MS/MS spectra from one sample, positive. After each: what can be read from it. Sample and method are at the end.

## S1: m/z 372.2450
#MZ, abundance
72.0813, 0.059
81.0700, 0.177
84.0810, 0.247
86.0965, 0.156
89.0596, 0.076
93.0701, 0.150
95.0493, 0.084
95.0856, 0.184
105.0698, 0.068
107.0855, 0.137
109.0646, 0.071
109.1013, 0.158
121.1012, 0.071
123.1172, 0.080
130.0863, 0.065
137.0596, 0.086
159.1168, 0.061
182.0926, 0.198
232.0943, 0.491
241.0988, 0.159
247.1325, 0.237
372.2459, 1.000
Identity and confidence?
Small ions: 159.1168 C12H15+, 130.0863 C6H12NO2+, 123.1172 C9H15+, 121.1012 C9H13+, 109.1013 C8H13+, 107.0855 C8H11+, 105.0698 C8H9+, 95.0856 C7H11+, 95.0493 C6H7O+, 93.0701 C7H9+, 89.0596 C4H9O2+, 86.0965 C5H12N+, 84.0810 C5H10N+, 81.0700 C6H9+, 72.0813 C4H10N+. Often a marker: 89.0596 (polyethylene glycol unit), 86.0965 (leucine or isoleucine immonium), 84.0810 (lysine or pipecolate immonium); isomers are possible. Formula: undetermined. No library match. Observed at 3.5 min.

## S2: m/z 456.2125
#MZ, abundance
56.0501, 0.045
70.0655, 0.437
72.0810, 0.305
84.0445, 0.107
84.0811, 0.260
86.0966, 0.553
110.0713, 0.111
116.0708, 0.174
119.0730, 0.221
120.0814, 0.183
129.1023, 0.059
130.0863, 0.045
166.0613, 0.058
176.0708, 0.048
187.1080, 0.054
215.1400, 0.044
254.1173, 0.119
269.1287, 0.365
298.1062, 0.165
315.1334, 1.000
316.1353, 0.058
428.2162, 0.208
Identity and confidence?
[M+H]+ of C24H29N3O6; a weak lead is Renieramide, CC(C)CC1NC(=O)C(N)Cc2ccc(O)c(c2)Oc2ccc(cc2)CC(C(=O)O)NC1=O or something close to it. Class: Carboxylic acids and derivatives. Confidence 0.52. Observed at 2.5 min.
Peaks: 56.0501 = C3H6N+ | 70.0655 = C4H8N+ | 72.0810 = C4H10N+ | 84.0445 = C4H6NO+ | 84.0811 = C5H10N+ | 86.0966 = C5H12N+ | 110.0713 = C5H8N3+ | 116.0708 = C5H10NO2+ | 119.0730 = C8H9N+• | 120.0814 = C8H10N+ | 129.1023 = C6H13N2O+ | 130.0863 = C6H12NO2+ | 166.0613 = C7H8N3O2+ | 176.0708 = C10H10NO2+ | 187.1080 = C8H15N2O3+ | 215.1400 = C10H19N2O3+ | 254.1173 = C16H16NO2+ | 269.1287 = C16H17N2O2+ (C8H13NO4 lost) | 298.1062 = C17H16NO4+ (C7H14N2O2 lost) | 315.1334 = C17H19N2O4+ (C7H11NO2 lost) | 428.2162 = C23H30N3O5+ (CO lost)
Structure candidates for C24H29N3O6 [M+H]+, most likely first: 0.41 Renieramide, CC(C)CC1NC(=O)C(N)Cc2ccc(O)c(c2)Oc2ccc(cc2)CC(C(=O)O)NC1=O | 0.03 CCC(C)C1NC(=O)C(N)Cc2ccc(O)c(c2)Oc2ccc(cc2)CC(C(=O)O)NC1=O (in silico) | 0.56 not listed

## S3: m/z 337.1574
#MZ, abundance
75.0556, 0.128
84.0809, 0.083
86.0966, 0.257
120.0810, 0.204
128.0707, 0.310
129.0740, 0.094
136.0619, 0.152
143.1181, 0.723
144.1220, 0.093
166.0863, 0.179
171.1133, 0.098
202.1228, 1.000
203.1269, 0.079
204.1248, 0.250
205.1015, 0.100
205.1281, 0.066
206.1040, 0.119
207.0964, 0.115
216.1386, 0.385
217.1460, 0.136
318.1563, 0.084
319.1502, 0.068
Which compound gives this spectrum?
Tentative composition C17H25N2O3S+. Confidence 0.55. Observed at 2.9 min.
Peaks: 75.0556 = C2H7N2O+ | 84.0809 = C5H10N+ | 86.0966 = C5H12N+ | 120.0810 = C8H10N+ | 128.0707 = C6H10NO2+ | 143.1181 = C7H15N2O+ (C10H10O2S lost) | 166.0863 = C9H12NO2+ (C8H13NOS lost) | 171.1133 = C8H15N2O2+ (C9H10OS lost) | 202.1228 = C13H16NO+ (C4H9NO2S lost) | 216.1386 = C14H18NO+ (C3H7NO2S lost) | 217.1460 = C14H19NO+•

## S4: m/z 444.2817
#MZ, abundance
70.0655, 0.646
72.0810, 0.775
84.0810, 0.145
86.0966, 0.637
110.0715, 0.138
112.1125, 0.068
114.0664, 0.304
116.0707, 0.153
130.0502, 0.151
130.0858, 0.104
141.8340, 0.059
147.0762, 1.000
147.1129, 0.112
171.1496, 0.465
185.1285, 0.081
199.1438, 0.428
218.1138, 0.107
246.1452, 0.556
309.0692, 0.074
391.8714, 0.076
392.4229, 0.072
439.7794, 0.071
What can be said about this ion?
Ion C20H38N5O6+, likely [M+H]+ of C20H37N5O6; structure open. Confidence 0.85. Observed at 0.7 min.
Peaks: 70.0655 = C4H8N+ | 72.0810 = C4H10N+ | 84.0810 = C5H10N+ | 86.0966 = C5H12N+ | 110.0715 = C5H8N3+ | 112.1125 = C7H14N+ | 114.0664 = C4H8N3O+ | 116.0707 = C5H10NO2+ | 130.0502 = C5H8NO3+ | 130.0858 = C6H12NO2+ | 147.0762 = C5H11N2O3+ | 147.1129 = C6H15N2O2+ | 171.1496 = C9H19N2O+ | 185.1285 = C9H17N2O2+ | 199.1438 = C10H19N2O2+ | 218.1138 = C8H16N3O4+ | 246.1452 = C10H20N3O4+ (C10H18N2O2 lost)
Structure candidates for C20H37N5O6 [M+H]+, most likely first: 0.17 CC(NC(=O)C(NC(=O)C(N)C(C)C)C(C)C)C(=O)NCC(=O)NC(C(=O)O)C(C)C (in silico) | 0.83 not listed

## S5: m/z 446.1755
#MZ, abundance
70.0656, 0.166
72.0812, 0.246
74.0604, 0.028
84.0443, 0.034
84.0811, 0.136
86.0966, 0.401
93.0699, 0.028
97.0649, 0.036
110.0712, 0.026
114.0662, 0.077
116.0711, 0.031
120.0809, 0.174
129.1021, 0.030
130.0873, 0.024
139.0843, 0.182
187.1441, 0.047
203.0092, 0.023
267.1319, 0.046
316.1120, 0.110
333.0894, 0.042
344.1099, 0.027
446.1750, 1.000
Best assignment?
Small ions: 120.0809 C8H10N+, 116.0711 C5H10NO2+, 114.0662 C4H8N3O+, 110.0712 C5H8N3+, 97.0649 C6H9O+, 93.0699 C7H9+, 86.0966 C5H12N+, 84.0811 C5H10N+, 84.0443 C4H6NO+, 74.0604 C3H8NO+, 72.0812 C4H10N+, 70.0656 C4H8N+. Often a marker: 120.0809 (phenylalanine immonium), 86.0966 (leucine or isoleucine immonium), 84.0811 (lysine or pipecolate immonium); isomers are possible. Formula: undetermined. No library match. Observed at 3.1 min.

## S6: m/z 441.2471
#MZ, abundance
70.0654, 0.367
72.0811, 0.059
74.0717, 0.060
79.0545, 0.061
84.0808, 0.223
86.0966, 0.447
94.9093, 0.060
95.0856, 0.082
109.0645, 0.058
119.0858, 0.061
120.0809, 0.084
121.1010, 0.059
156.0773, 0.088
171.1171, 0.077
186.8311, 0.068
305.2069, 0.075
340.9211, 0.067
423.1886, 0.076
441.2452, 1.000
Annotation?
Small ions: 171.1171 C13H15+, 121.1010 C9H13+, 120.0809 C8H10N+, 119.0858 C9H11+, 95.0856 C7H11+, 86.0966 C5H12N+, 84.0808 C5H10N+, 79.0545 C6H7+, 74.0717 C2H8N3+, 72.0811 C4H10N+, 70.0654 C4H8N+. Often a marker: 120.0809 (phenylalanine immonium), 86.0966 (leucine or isoleucine immonium), 84.0808 (lysine or pipecolate immonium); isomers are possible. Formula: undetermined. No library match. Observed at 3.5 min.

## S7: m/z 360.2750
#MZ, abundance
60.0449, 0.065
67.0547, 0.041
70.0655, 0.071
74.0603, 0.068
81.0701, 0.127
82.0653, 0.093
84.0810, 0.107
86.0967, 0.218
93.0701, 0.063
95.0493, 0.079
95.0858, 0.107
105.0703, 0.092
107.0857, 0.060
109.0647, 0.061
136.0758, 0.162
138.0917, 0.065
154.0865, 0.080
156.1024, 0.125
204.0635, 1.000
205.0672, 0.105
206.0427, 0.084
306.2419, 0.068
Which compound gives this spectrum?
Small ions: 156.1024 C8H14NO2+, 154.0865 C8H12NO2+, 138.0917 C8H12NO+, 136.0758 C8H10NO+, 107.0857 C8H11+, 105.0703 C8H9+, 95.0858 C7H11+, 95.0493 C6H7O+, 93.0701 C7H9+, 86.0967 C5H12N+, 84.0810 C5H10N+, 82.0653 C5H8N+, 81.0701 C6H9+, 74.0603 C3H8NO+, 70.0655 C4H8N+, 60.0449 C2H6NO+. Often a marker: 136.0758 (tyrosine immonium), 86.0967 (leucine or isoleucine immonium); isomers are possible. Formula: undetermined. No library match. Observed at 3.3 min.

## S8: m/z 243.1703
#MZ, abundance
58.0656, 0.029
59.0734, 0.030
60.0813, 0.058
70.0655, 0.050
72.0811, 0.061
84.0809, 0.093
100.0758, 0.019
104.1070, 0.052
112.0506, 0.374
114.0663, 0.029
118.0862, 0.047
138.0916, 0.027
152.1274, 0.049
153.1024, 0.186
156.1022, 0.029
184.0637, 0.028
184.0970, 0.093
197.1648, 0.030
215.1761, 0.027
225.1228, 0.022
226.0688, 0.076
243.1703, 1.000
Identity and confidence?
Tentative composition C12H23N2O3+. Confidence 0.70. Observed at 0.3 min.
Peaks: 58.0656 = C3H8N+ (C9H15NO3 lost) | 60.0813 = C3H10N+ (C9H13NO3 lost) | 70.0655 = C4H8N+ (C8H15NO3 lost) | 72.0811 = C4H10N+ (C8H13NO3 lost) | 84.0809 = C5H10N+ (C7H13NO3 lost) | 100.0758 = C5H10NO+ (C7H13NO2 lost) | 104.1070 = C5H14NO+ (C7H9NO2 lost) | 118.0862 = C5H12NO2+ (C7H11NO lost) | 138.0916 = C8H12NO+ (C4H11NO2 lost) | 153.1024 = C8H13N2O+ (C4H10O2 lost) | 156.1022 = C8H14NO2+ (C4H9NO lost) | 184.0970 = C9H14NO3+ (C3H9N lost) | 197.1648 = C11H21N2O+ (CH2O2 lost) | 215.1761 = C11H23N2O2+ (CO lost) | 243.1703 = C12H23N2O3+ precursor

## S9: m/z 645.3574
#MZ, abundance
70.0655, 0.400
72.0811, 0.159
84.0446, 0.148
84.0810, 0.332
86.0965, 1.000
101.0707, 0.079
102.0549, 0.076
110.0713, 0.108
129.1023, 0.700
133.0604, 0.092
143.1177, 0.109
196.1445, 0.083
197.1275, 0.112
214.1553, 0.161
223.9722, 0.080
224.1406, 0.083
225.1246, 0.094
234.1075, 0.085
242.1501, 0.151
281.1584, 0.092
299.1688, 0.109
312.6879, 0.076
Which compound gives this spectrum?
Small ions: 129.1023 C6H13N2O+, 110.0713 C5H8N3+, 102.0549 C4H8NO2+, 101.0707 C4H9N2O+, 86.0965 C5H12N+, 84.0810 C5H10N+, 84.0446 C4H6NO+, 72.0811 C4H10N+, 70.0655 C4H8N+. Often a marker: 86.0965 (leucine or isoleucine immonium), 84.0810 (lysine or pipecolate immonium), 70.0655 (proline immonium); isomers are possible. Formula: undetermined. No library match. Observed at 2.4 min.

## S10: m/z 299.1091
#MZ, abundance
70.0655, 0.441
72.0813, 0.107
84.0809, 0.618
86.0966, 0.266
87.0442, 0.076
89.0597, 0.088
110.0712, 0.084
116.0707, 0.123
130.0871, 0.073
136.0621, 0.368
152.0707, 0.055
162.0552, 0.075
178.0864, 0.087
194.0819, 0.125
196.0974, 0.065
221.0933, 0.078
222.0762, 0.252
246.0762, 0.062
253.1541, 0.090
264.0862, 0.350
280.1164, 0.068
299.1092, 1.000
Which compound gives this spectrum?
Likely Methionine, CSCCC(N)C(=O)O (C5H11NO2S, [2M+H]+). This ion alone may not settle the call. Confidence 0.72. Observed at 0.9 min.
Peaks: 70.0655 = C4H8N+ | 72.0813 = C4H10N+ | 84.0809 = C5H10N+ | 86.0966 = C5H12N+ | 87.0442 = C4H7O2+ | 89.0597 = C4H9O2+ | 116.0707 = C5H10NO2+ (C5H13NO2S2 lost) | 130.0871 = C6H12NO2+ (C4H11NO2S2 lost) | 152.0707 = C8H10NO2+ (C2H13NO2S2 lost) | 162.0552 = C9H8NO2+ (CH15NO2S2 lost) | 299.1092 = C10H23N2O4S2+ precursor

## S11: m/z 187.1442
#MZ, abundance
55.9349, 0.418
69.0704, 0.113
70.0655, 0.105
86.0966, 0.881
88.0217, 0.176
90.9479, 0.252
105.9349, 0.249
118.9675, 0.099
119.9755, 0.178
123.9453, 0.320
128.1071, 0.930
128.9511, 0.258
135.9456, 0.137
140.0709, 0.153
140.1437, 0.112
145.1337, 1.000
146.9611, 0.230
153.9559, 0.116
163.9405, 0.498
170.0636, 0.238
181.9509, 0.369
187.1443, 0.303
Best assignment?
C9H18N2O2, seen as [M+H]+; assigned to N-(5-acetamidopentyl)acetamide, CC(=O)NCCCCCNC(C)=O. Observed at 0.7 min.

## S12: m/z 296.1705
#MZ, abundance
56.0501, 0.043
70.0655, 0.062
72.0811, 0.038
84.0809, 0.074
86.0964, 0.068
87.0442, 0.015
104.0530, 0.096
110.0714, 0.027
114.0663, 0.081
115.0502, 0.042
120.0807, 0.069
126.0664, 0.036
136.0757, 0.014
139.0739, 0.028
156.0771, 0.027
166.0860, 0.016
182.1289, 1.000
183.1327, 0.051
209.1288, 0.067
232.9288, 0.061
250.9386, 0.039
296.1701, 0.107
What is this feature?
Small ions: 86.0964 C5H12N+, 84.0809 C5H10N+, 70.0655 C4H8N+. Formula: undetermined. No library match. Observed at 2.4 min.

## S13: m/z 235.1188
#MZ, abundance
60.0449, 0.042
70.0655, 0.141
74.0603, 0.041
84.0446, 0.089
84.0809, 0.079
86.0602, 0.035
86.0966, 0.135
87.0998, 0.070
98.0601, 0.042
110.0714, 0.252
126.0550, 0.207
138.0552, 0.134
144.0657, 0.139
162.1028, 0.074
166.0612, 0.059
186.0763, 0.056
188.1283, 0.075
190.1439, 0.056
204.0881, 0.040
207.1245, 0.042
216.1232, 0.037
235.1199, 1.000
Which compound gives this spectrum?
Likely Cyclo(his-pro), O=C1C(Cc2cnc[nH]2)N=C(O)C2CCCN12 (C11H14N4O2, [M+H]+). Confidence 0.76. Observed at 0.3 min.
Peaks: 60.0449 = C2H6NO+ (C9H9N3O lost) | 70.0655 = C4H8N+ pyrrolinium (proline/pyrrolidine immonium) | 74.0603 = C3H8NO+ (C8H7N3O lost) | 84.0446 = C4H6NO+ (C7H9N3O lost) | 84.0809 = C5H10N+ (C6H5N3O2 lost) | 86.0602 = C4H8NO+ (C7H7N3O lost) | 86.0966 = C5H12N+ (C6H3N3O2 lost) | 98.0601 = C5H8NO+ (C6H7N3O lost) | 110.0714 = C5H8N3+ histidine immonium | 126.0550 = C6H8NO2+ (C5H7N3 lost) | 138.0552 = C7H8NO2+ (C4H7N3 lost) | 162.1028 = C9H12N3+ (C2H3NO2 lost) | 166.0612 = C7H8N3O2+ (C4H7N lost) | 207.1245 = C10H15N4O+ (CO lost) | 235.1199 = C11H15N4O2+ precursor
Structure candidates for C11H14N4O2 [M+H]+, most likely first: 0.76 Cyclo(his-pro), O=C1C(Cc2cnc[nH]2)N=C(O)C2CCCN12 | 0.24 not listed

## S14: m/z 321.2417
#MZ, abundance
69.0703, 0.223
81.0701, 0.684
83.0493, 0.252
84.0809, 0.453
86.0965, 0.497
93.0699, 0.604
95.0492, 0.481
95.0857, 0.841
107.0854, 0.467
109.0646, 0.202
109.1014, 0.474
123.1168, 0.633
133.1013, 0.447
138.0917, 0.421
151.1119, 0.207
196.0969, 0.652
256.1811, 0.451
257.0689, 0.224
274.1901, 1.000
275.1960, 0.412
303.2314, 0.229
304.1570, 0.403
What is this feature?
Neutral losses: H2O to 303.2314. Small ions: 151.1119 C10H15O+, 133.1013 C10H13+, 123.1168 C9H15+, 109.1014 C8H13+, 107.0854 C8H11+, 95.0857 C7H11+, 95.0492 C6H7O+, 93.0699 C7H9+, 86.0965 C5H12N+, 84.0809 C5H10N+, 83.0493 C5H7O+, 81.0701 C6H9+, 69.0703 C5H9+. Often a marker: 86.0965 (leucine or isoleucine immonium), 84.0809 (lysine or pipecolate immonium); isomers are possible. Formula: undetermined. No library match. Observed at 3.4 min.

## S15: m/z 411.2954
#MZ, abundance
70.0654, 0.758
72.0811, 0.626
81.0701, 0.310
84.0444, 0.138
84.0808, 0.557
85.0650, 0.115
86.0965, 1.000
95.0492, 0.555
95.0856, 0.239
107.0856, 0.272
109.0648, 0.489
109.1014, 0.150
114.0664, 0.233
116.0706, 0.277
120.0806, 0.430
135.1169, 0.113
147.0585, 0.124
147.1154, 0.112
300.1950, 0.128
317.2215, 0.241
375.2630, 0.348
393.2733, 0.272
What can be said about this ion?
Small ions: 135.1169 C10H15+, 120.0806 C8H10N+, 116.0706 C5H10NO2+, 109.1014 C8H13+, 109.0648 C7H9O+, 107.0856 C8H11+, 95.0856 C7H11+, 95.0492 C6H7O+, 86.0965 C5H12N+, 85.0650 C5H9O+, 84.0808 C5H10N+, 84.0444 C4H6NO+, 81.0701 C6H9+, 72.0811 C4H10N+, 70.0654 C4H8N+. Often a marker: 120.0806 (phenylalanine immonium), 86.0965 (leucine or isoleucine immonium), 84.0808 (lysine or pipecolate immonium); isomers are possible. Formula: undetermined. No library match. Observed at 2.8 min.

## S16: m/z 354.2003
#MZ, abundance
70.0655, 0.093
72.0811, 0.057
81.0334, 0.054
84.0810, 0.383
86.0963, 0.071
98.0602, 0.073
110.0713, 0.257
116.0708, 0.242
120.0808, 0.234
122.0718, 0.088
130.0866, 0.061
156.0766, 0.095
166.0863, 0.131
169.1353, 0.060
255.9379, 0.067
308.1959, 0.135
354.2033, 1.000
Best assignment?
Tentative composition C17H28N3O5+. A better scan would help confirm this. Confidence 0.62. Observed at 1.2 min.
Peaks: 70.0655 = C4H8N+ | 72.0811 = C4H10N+ | 81.0334 = C5H5O+ | 84.0810 = C5H10N+ | 86.0963 = C5H12N+ | 98.0602 = C5H8NO+ | 110.0713 = C5H8N3+ | 116.0708 = C5H10NO2+ | 120.0808 = C8H10N+ | 122.0718 = C6H8N3+ | 130.0866 = C6H12NO2+ | 156.0766 = C6H10N3O2+ (C11H18O3 lost) | 166.0863 = C9H12NO2+ (C8H16N2O3 lost) | 308.1959 = C16H26N3O3+ (CH2O2 lost) | 354.2033 = C17H28N3O5+ precursor

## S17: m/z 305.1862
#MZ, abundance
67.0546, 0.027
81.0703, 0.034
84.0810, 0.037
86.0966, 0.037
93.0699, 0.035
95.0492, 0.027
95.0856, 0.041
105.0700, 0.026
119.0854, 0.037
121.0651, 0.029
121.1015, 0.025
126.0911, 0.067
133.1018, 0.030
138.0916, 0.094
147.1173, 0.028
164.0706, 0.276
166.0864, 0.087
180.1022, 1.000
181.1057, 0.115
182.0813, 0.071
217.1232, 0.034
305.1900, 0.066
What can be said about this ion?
Tentative composition C17H25N2O3+. A better scan would help confirm this. Confidence 0.85. Observed at 3.3 min.
Peaks: 95.0856 = C7H11+ | 126.0911 = C7H12NO+ (C10H13NO2 lost) | 138.0916 = C8H12NO+ (C9H13NO2 lost) | 164.0706 = C9H10NO2+ (C8H15NO lost) | 166.0864 = C9H12NO2+ (C8H13NO lost) | 180.1022 = C10H14NO2+ (C7H11NO lost) | 182.0813 = C9H12NO3+ (C8H13N lost)

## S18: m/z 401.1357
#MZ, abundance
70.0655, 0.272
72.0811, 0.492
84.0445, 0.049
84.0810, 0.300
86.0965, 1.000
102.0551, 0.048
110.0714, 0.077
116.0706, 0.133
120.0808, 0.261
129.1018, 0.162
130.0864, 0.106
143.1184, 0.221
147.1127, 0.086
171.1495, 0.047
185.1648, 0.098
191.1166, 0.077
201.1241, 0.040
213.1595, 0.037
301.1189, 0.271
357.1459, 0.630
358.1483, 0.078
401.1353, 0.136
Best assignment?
Neutral losses: CO2 to 357.1459. Small ions: 147.1127 C6H15N2O2+, 143.1184 C7H15N2O+, 130.0864 C6H12NO2+, 120.0808 C8H10N+, 116.0706 C5H10NO2+, 110.0714 C5H8N3+, 86.0965 C5H12N+, 84.0810 C5H10N+, 72.0811 C4H10N+, 70.0655 C4H8N+. Often a marker: 120.0808 (phenylalanine immonium), 86.0965 (leucine or isoleucine immonium), 84.0810 (lysine or pipecolate immonium); isomers are possible. Formula candidates: C20H21N2O7+ 0.11. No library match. Observed at 2.5 min.

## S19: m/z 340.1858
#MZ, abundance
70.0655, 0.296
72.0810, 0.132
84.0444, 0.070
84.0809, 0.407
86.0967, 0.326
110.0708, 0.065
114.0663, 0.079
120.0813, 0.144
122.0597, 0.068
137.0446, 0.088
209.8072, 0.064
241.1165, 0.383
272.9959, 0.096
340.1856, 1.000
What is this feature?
Tentative composition C14H27N3NaO5+. This ion alone may not settle the call. Confidence 0.73. Observed at 1.2 min.
Peaks: 70.0655 = C4H8N+ | 72.0810 = C4H10N+ | 84.0444 = C4H6NO+ | 84.0809 = C5H10N+ | 86.0967 = C5H12N+ | 110.0708 = C5H8N3+ | 114.0663 = C4H8N3O+ | 120.0813 = C8H10N+ | 122.0597 = C7H8NO+ | 137.0446 = C4H9O5+ | 241.1165 = C9H18N2NaO4+ (C5H9NO lost) | 340.1856 = C14H27N3NaO5+ precursor

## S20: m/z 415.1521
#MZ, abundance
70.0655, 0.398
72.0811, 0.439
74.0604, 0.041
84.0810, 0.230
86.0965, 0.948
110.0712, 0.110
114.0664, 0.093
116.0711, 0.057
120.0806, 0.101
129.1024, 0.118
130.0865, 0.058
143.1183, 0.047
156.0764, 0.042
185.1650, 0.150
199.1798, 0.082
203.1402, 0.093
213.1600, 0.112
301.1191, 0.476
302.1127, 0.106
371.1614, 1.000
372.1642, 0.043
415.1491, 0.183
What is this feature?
Neutral losses: CO2 to 371.1614. Small ions: 130.0865 C6H12NO2+, 129.1024 C6H13N2O+, 120.0806 C8H10N+, 116.0711 C5H10NO2+, 110.0712 C5H8N3+, 86.0965 C5H12N+, 84.0810 C5H10N+, 72.0811 C4H10N+, 70.0655 C4H8N+. Often a marker: 86.0965 (leucine or isoleucine immonium), 84.0810 (lysine or pipecolate immonium), 70.0655 (proline immonium); isomers are possible. Formula: undetermined. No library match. Observed at 2.9 min.

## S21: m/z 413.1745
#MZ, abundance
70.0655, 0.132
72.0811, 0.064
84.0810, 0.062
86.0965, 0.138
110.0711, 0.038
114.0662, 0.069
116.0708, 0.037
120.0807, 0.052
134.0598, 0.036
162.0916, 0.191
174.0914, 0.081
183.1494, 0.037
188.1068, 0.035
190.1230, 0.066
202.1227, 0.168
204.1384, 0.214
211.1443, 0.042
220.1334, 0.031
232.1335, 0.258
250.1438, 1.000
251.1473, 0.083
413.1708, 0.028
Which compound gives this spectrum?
Small ions: 120.0807 C8H10N+, 114.0662 C4H8N3O+, 86.0965 C5H12N+, 84.0810 C5H10N+, 72.0811 C4H10N+, 70.0655 C4H8N+. Formula candidates: C19H29N2O6S+ 0.27. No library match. Observed at 2.7 min.

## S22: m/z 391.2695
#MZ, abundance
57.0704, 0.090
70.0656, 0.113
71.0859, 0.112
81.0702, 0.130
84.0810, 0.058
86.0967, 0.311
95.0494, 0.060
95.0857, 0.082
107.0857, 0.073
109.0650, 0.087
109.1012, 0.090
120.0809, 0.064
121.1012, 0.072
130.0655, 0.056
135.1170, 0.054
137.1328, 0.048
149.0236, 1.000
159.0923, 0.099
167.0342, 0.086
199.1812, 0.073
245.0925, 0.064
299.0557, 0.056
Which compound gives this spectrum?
Small ions: 159.0923 C10H11N2+, 135.1170 C10H15+, 130.0655 C9H8N+, 121.1012 C9H13+, 120.0809 C8H10N+, 109.1012 C8H13+, 109.0650 C7H9O+, 107.0857 C8H11+, 95.0857 C7H11+, 95.0494 C6H7O+, 86.0967 C5H12N+, 84.0810 C5H10N+, 81.0702 C6H9+, 71.0859 C5H11+, 70.0656 C4H8N+, 57.0704 C4H9+. Often a marker: 86.0967 (leucine or isoleucine immonium); isomers are possible. Formula candidates: C21H35N4O3+ 0.16. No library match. Observed at 3.2 min.
